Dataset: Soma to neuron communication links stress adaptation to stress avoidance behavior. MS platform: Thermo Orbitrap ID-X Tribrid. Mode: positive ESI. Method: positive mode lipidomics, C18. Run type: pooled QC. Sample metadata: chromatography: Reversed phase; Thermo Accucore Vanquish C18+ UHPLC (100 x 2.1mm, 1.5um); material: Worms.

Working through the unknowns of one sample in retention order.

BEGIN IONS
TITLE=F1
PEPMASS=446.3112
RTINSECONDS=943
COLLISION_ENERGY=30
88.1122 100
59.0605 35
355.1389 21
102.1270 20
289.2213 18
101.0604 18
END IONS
By mass alone: 88.1122 C5H14N+, 59.0605 C2H7N2+. The spectrum may be mixed.

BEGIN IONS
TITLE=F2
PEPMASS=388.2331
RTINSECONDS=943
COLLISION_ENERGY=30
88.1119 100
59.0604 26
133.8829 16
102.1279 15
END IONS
Ion formula probably C19H34NO7+. This ion alone may not settle the call. (p = 0.53) The spectrum may be mixed.
Peak assignments: m/z 102.1279 C6H16N+ | m/z 88.1119 C5H14N+

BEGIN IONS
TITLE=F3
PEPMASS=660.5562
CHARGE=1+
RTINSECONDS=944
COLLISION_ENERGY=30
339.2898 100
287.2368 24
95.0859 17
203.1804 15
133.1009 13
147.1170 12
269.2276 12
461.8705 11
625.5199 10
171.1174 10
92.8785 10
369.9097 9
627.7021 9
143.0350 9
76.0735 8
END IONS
Composition C41H74NO5+; not identified further.

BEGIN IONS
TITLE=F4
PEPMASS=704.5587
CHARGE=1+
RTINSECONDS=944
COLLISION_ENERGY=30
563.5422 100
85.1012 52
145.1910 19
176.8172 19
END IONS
Ion formula probably C39H79NO7P+.

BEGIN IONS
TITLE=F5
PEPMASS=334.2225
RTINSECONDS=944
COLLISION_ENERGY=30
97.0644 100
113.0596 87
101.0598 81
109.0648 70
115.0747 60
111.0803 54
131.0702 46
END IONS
C16H32NO6+; most likely C16H28O6 as [M+NH4]+. No structure assigned. (p = 0.76) The spectrum may be mixed.
Peak assignments: m/z 131.0702 C6H11O3+ | m/z 115.0747 C6H11O2+ | m/z 113.0596 C6H9O2+ | m/z 111.0803 C7H11O+ | m/z 109.0648 C7H9O+ | m/z 101.0598 C5H9O2+ | m/z 97.0644 C6H9O+

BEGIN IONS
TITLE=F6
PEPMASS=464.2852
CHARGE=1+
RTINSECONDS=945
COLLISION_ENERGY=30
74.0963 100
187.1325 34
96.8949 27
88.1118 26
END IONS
Ion formula probably C22H42NO9+. This ion alone may not settle the call. (p = 0.64) The spectrum may be mixed.
Peak assignments: m/z 187.1325 C10H19O3+ | m/z 88.1118 C5H14N+ | m/z 74.0963 C4H12N+

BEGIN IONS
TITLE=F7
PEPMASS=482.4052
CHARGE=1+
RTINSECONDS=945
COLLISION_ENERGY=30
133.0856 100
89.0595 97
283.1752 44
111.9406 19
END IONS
C25H56NO7+; most likely C25H52O7 as [M+NH4]+. No structure assigned. Likely class: Organooxygen compounds. This scan alone may not settle the call. (p = 0.92).
Peak assignments: m/z 283.1752 C12H27O7+ (C13H29N lost)
Ranked candidates for C25H52O7 [M+NH4]+: CCCCCCCCCCCCCOCCOCCOCCOCCOCCOCCO 30% | CCCCCCCCCCCC(C)OCCOCCOCCOCCOCCOCCO (in silico) 4% | CC(C)CCCCCCCCCCOCCOCCOCCOCCOCCOCCO 3% | something else 63%

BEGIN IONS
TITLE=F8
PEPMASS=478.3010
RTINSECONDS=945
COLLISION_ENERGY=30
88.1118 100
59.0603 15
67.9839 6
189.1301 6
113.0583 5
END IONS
By mass alone: 88.1118 C5H14N+, 59.0603 C2H7N2+. The spectrum may be mixed.

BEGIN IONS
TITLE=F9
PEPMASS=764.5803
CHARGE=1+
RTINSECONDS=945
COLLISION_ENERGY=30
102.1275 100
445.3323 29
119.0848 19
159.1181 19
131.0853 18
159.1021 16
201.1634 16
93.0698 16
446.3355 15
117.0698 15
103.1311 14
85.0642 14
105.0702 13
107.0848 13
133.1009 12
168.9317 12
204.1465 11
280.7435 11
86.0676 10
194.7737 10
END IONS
Ion formula probably C48H78NO6+. Likely class: Glycerolipids. This scan alone may not settle the call. (p = 0.89).
Peak assignments: m/z 445.3323 C31H43NO+• | m/z 201.1634 C15H21+ | m/z 159.1021 C8H15O3+ | m/z 133.1009 C10H13+ | m/z 131.0853 C10H11+ | m/z 119.0848 C9H11+ | m/z 117.0698 C9H9+ | m/z 107.0848 C8H11+ | m/z 105.0702 C8H9+ | m/z 93.0698 C7H9+ | m/z 85.0642 C5H9O+

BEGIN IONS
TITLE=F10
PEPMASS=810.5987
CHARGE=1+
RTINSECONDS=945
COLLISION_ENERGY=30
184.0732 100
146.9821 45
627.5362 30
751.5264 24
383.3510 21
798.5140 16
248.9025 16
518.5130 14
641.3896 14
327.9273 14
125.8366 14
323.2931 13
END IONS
Ion formula probably C44H86NNaO8P+. (p = 0.51).
Peak assignments: m/z 383.3510 C24H47O3+ | m/z 323.2931 C21H39O2+ | m/z 146.9821 C2H5NaO4P+

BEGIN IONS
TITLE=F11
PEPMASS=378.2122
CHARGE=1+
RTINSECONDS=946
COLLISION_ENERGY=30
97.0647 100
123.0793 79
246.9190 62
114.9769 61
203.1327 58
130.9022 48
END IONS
Composition C17H32NO8+; not identified further. This scan alone may not settle the call. Some main peaks are unassigned, so the spectrum may be mixed.

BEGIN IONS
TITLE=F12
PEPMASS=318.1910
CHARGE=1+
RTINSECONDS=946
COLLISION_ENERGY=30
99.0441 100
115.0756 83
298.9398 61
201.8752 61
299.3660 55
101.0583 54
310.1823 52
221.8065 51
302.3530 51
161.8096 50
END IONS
Ion formula probably C15H28NO6+. This scan alone may not settle the call. Some main peaks are unassigned, so the spectrum may be mixed.

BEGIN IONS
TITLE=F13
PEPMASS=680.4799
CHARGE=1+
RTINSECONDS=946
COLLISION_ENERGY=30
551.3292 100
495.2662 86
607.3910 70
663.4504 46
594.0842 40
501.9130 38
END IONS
Composition C42H67NO4P+; not identified further.

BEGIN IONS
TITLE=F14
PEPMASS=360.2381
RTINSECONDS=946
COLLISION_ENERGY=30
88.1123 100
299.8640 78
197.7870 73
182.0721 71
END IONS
Ion formula probably C18H34NO6+. This ion alone may not settle the call. (p = 0.87) The spectrum may be mixed.
Peak assignments: m/z 182.0721 C13H10O+• | m/z 88.1123 C5H14N+

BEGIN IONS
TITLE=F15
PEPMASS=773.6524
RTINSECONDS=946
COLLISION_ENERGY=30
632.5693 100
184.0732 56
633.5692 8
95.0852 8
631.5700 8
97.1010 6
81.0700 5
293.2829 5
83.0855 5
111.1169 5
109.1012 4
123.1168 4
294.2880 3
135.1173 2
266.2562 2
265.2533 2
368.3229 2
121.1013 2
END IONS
Composition C44H90N2O6P+; not identified further. The spectrum may be mixed.

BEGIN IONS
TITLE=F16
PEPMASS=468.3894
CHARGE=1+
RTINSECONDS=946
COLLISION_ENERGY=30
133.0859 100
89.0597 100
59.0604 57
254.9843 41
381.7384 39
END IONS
Ion formula probably C24H54NO7+. This scan alone may not settle the call. (p = 0.83).
Ranked candidates for C24H50O7 [M+NH4]+: Hexaethylene glycol monododecyl ether, CCCCCCCCCCCCOCCOCCOCCOCCOCCOCCO 21% | something else 79%

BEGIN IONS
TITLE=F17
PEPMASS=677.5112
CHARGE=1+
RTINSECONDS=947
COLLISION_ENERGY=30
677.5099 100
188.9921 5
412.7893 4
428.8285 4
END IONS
Composition C42H70NaO5+; not identified further. This ion alone may not settle the call.

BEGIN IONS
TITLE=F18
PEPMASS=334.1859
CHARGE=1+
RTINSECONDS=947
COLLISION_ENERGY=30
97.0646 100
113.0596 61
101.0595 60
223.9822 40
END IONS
Composition C15H28NO7+; not identified further. This scan alone may not settle the call. (p = 0.90).
Peak assignments: m/z 113.0596 C6H9O2+ | m/z 101.0595 C5H9O2+ | m/z 97.0646 C6H9O+

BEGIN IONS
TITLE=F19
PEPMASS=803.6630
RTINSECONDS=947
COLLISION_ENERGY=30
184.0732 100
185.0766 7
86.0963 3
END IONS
Ion formula probably C45H92N2O7P+. (p = 0.72) The spectrum may be mixed.
Peak assignments: m/z 184.0732 C5H15NO4P+

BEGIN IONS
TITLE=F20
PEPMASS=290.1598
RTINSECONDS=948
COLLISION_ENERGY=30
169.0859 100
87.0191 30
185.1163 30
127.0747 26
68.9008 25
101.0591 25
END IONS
C13H24NO6+; most likely C13H20O6 as [M+NH4]+. No structure assigned. (p = 0.88).
Peak assignments: m/z 185.1163 C10H17O3+ (C3H7NO3 lost) | m/z 169.0859 C9H13O3+ (C4H11NO3 lost) | m/z 127.0747 C7H11O2+ (C6H13NO4 lost) | m/z 101.0591 C5H9O2+ (C8H15NO4 lost)

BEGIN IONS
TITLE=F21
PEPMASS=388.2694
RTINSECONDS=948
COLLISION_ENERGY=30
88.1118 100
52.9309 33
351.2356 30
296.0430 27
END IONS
Ion formula probably C20H38NO6+. This ion alone may not settle the call. (p = 0.74) The spectrum may be mixed.
Peak assignments: m/z 88.1118 C5H14N+

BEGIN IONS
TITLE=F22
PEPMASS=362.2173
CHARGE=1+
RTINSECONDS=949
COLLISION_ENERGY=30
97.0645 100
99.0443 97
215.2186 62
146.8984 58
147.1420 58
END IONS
Ion formula probably C17H32NO7+. This scan alone may not settle the call. (p = 0.83).
Peak assignments: m/z 99.0443 C5H7O2+ | m/z 97.0645 C6H9O+
Ranked candidates for C17H28O7 [M+NH4]+: [6-oxo-6-(2-prop-2-enoyloxyethoxy)hexyl] 6-hydroxyhexanoate, C=CC(=O)OCCOC(=O)CCCCCOC(=O)CCCCCO 14% | something else 86%
